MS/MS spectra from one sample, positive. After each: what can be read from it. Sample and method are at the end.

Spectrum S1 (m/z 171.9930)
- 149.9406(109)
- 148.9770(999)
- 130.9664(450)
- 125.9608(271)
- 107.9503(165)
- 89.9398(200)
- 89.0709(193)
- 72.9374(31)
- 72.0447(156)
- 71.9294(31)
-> Likely inorganic or metal-containing ion. Confidence 0.80. Observed at 1.9 min.

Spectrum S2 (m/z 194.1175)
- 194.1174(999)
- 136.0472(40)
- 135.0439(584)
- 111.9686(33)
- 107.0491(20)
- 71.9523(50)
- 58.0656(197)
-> [M]+ of C11H16NO2; best candidate, uncertain: (4-carboxyphenyl)methyl-trimethylazanium, C[N+](C)(C)Cc1ccc(C(=O)O)cc1. Confidence 0.57. Observed at 2.0 min.
Assigned peaks: 58.0656 C3H8N+ (loss of C8H8O2); 135.0439 C8H7O2+ (loss of C3H9N); 194.1174 C11H16NO2+ precursor
Possible structures for C11H16NO2 [M]+ (probability): (4-carboxyphenyl)methyl-trimethylazanium, C[N+](C)(C)Cc1ccc(C(=O)O)cc1 0.57; (3-carboxyphenyl)methyl-trimethylazanium, C[N+](C)(C)Cc1cccc(C(=O)O)c1 0.06; something else 0.37

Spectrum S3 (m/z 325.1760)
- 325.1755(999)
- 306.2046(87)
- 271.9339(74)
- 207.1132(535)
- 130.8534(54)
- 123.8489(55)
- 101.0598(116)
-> Ion C16H25N2O5+, likely [M+H]+ of C16H24N2O5; structure open. This scan alone may not settle the call. Confidence 0.76. Observed at 2.0 min.
Assigned peaks: 101.0598 C5H9O2+; 207.1132 C11H15N2O2+ (loss of C5H10O3); 325.1755 C16H25N2O5+ precursor

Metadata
Source: Rattus
Instrument: Q Exactive
Preparation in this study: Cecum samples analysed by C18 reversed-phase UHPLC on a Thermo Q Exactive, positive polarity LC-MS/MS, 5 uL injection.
Material: cecum
Method: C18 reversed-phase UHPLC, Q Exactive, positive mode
Title: SEED - Rat Cecum
